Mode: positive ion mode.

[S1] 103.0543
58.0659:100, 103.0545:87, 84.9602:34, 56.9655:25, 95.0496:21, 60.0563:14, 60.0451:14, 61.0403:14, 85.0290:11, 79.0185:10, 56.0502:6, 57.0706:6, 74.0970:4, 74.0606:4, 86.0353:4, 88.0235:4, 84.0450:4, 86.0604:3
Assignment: Ion formula probably C8H7+. The call may need more than this one scan. Some main peaks are unassigned, so the spectrum may be mixed. Elutes at 32 s.

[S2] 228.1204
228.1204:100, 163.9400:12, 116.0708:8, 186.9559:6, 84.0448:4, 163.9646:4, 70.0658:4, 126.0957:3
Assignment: Ion formula C9H19NNaO4+; adduct and structure open. This ion alone may not settle the call. Elutes at 33 s.

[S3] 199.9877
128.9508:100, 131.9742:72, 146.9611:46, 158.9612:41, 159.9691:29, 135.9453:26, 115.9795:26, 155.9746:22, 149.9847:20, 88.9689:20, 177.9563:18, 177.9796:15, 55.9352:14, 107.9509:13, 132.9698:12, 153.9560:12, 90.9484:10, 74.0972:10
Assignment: Reads as inorganic or metal-containing ion. Estimated probability 0.80. Elutes at 33 s.

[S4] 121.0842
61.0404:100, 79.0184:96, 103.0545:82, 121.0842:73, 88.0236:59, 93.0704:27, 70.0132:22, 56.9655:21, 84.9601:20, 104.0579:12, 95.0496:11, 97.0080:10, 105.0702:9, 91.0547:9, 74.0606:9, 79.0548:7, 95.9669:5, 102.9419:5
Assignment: Ion formula probably C8H10N+. The selected precursor is its M+1 isotope peak. Elutes at 33 s.

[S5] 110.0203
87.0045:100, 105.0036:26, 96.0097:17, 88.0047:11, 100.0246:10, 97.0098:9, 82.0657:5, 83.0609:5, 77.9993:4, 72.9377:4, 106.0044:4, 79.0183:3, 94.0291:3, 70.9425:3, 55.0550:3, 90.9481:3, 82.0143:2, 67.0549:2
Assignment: Probably not a sample metabolite as such: magnesium adduct ion, MgC2H4N3O+. Estimated probability 0.91. Elutes at 35 s.

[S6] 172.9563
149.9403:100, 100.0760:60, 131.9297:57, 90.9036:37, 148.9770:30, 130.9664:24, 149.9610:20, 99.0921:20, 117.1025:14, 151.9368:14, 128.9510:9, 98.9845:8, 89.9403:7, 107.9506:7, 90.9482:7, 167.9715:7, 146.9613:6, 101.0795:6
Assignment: Reads as inorganic or metal-containing ion. Estimated probability 0.65. Elutes at 36 s.

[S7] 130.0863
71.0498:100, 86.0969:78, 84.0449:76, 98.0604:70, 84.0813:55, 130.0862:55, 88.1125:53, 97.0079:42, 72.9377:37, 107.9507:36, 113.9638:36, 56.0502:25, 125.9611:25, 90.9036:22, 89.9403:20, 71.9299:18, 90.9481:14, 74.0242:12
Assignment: C6H12NO2+; most likely C6H11NO2 as [M+H]+. No structure assigned. Estimated probability 0.74. Elutes at 36 s.
Annotated peaks: 130.0862 = precursor; 98.0604 = C5H8NO+ (loss of CH4O); 86.0969 = C5H12N+ (loss of CO2); 84.0813 = C5H10N+ (loss of CH2O2); 84.0449 = C4H6NO+ (loss of C2H6O); 74.0242 = C2H4NO2+ (loss of C4H8); 71.0498 = C4H7O+ (loss of C2H5NO); 56.0502 = C3H6N+ (loss of C3H6O2)

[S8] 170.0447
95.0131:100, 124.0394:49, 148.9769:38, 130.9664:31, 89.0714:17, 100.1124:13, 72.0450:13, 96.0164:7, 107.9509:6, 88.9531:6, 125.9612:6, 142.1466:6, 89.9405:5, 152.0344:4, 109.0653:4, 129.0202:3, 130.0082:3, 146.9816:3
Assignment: Tentatively N-(2-furoyl)glycine, O=C(O)CNC(=O)c1ccco1 (C7H7NO4, [M+H]+). Estimated probability 0.63. Elutes at 37 s.
Annotated peaks: 152.0344 = C7H6NO3+ (loss of H2O); 124.0394 = C6H6NO2+ (loss of CH2O2); 95.0131 = C5H3O2+ (loss of C2H5NO2); 72.0450 = C3H6NO+ (loss of C4H2O3)
Possible structures for C7H7NO4 [M+H]+ (probability): N-(2-furoyl)glycine, O=C(O)CNC(=O)c1ccco1: 63%; not listed: 37%

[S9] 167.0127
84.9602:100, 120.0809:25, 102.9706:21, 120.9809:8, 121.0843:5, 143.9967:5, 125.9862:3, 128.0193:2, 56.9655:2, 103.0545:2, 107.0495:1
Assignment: Probably not a sample metabolite as such: calcium adduct ion, CaC5H7N2O2+. Estimated probability 0.86. Elutes at 37 s.

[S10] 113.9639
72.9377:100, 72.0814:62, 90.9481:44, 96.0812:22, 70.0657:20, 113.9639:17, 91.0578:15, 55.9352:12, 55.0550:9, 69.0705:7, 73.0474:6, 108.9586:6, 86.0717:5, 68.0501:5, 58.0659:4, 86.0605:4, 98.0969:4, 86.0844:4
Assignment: Probably not a sample metabolite as such: iron adduct ion, FeC2H4NO+. A better scan would help confirm this. Estimated probability 0.95. Elutes at 37 s.

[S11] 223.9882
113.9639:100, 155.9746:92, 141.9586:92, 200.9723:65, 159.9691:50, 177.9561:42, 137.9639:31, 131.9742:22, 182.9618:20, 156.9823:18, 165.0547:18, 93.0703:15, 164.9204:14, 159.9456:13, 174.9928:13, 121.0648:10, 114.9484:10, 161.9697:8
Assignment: Reads as inorganic or metal-containing ion. Estimated probability 0.80. Elutes at 38 s.

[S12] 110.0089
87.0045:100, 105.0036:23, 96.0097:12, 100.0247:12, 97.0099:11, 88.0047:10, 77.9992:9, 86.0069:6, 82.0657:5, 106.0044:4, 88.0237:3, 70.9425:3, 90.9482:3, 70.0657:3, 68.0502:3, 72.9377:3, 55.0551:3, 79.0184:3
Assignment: Probably not a sample metabolite as such: magnesium adduct ion, MgC3H4NO2+. Estimated probability 0.94. Elutes at 38 s.

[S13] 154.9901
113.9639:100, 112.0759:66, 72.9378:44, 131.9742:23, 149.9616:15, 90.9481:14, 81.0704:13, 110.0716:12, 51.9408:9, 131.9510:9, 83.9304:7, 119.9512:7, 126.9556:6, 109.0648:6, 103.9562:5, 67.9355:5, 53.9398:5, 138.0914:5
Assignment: Reads as inorganic or metal-containing ion. Estimated probability 0.80. Elutes at 44 s.

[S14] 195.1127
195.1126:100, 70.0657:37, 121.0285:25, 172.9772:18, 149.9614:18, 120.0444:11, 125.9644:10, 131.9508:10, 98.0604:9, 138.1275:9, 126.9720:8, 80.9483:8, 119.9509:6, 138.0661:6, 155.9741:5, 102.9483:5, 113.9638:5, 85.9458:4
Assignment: Ion formula probably C10H15N2O2+. Elutes at 45 s.

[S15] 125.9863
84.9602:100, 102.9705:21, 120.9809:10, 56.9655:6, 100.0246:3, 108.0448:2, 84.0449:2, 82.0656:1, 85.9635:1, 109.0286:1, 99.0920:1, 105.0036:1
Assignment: Probably not a sample metabolite as such: calcium adduct ion, CaC3H4NO2+. Estimated probability 0.65. Elutes at 45 s.

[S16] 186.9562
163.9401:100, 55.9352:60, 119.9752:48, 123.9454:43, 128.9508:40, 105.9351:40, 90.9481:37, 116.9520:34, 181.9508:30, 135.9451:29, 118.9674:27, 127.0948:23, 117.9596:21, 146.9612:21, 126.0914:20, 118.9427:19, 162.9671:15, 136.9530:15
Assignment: Reads as inorganic or metal-containing ion. Estimated probability 0.80. Elutes at 45 s.

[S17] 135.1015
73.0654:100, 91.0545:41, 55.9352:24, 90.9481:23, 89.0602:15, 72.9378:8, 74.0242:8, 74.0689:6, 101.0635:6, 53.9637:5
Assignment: Likely 2-(2-Ethoxyethoxy)ethanol, CCOCCOCCO (C6H14O3, [M+H]+). Class: Organooxygen compounds. Estimated probability 0.81. Elutes at 46 s.
Annotated peaks: 89.0602 = C4H9O2+ (loss of C2H6O); 73.0654 = C4H9O+ (loss of C2H6O2)
Possible structures for C6H14O3 [M+H]+ (probability): 2-(2-Ethoxyethoxy)ethanol, CCOCCOCCO: 81%; not listed: 19%

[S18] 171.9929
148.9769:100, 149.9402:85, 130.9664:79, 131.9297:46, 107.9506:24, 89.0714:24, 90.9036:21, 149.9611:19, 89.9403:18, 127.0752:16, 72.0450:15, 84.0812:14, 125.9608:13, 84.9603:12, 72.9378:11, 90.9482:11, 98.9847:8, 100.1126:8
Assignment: Reads as inorganic or metal-containing ion. Estimated probability 0.80. Elutes at 53 s.

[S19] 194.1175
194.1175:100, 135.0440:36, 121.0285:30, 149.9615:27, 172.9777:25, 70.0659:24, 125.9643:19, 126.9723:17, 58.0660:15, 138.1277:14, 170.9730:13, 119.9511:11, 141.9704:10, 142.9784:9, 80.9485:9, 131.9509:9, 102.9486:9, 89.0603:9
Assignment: Ion formula C11H16NO2+; adduct and structure open. A better scan would help confirm this. Elutes at 54 s.

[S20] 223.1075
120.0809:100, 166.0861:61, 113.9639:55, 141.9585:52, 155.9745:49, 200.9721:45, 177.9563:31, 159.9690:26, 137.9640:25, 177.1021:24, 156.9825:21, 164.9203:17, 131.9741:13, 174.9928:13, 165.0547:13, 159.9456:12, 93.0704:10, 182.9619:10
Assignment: [M+H]+ of C11H14N2O3; probably Glycyl-phenylalanine, NCC(=O)NC(Cc1ccccc1)C(=O)O or a near isomer. Some main peaks are unassigned, so the spectrum may be mixed. Elutes at 57 s.

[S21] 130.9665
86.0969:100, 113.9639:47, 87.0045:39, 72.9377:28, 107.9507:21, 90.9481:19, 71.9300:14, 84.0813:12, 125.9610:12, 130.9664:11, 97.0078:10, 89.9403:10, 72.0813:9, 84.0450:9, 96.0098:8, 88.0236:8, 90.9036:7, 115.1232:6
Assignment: Probably not a sample metabolite as such: iron adduct ion, FeC2H5NO2+. Estimated probability 0.97. Elutes at 58 s.

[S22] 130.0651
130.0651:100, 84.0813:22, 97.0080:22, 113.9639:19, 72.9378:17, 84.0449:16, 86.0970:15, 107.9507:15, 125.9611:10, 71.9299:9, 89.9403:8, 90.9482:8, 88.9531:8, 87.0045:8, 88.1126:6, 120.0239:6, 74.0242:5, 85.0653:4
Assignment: Ion formula probably C9H8N+. May be an in-source fragment. Some main peaks are unassigned, so the spectrum may be mixed. Elutes at 60 s.

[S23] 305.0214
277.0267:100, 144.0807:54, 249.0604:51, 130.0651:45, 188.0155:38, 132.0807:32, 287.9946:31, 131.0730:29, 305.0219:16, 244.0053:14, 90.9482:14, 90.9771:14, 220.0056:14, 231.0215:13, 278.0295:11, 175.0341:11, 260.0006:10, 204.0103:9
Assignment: Probably not a sample metabolite as such: iron adduct ion, FeC12H13N2O4+. A better scan would help confirm this. Estimated probability 0.69. Elutes at 61 s.

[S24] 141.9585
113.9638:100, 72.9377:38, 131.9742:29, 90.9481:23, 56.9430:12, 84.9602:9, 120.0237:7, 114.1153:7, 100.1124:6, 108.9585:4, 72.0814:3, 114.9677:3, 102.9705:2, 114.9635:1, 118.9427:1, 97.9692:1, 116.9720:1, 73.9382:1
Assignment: Reads as inorganic or metal-containing ion. Estimated probability 0.80. Elutes at 61 s.

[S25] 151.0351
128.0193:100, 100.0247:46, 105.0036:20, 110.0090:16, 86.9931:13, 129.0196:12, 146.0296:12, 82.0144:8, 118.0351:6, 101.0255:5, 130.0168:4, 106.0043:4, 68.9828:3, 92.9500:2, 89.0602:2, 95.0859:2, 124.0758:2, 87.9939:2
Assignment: Probably not a sample metabolite as such: magnesium adduct ion, MgC5H7N2O2+. Estimated probability 0.79. Elutes at 62 s.

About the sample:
Organism: Homo sapiens
Mass spectrometer: Q Exactive
Run details: material: blood plasma
Title: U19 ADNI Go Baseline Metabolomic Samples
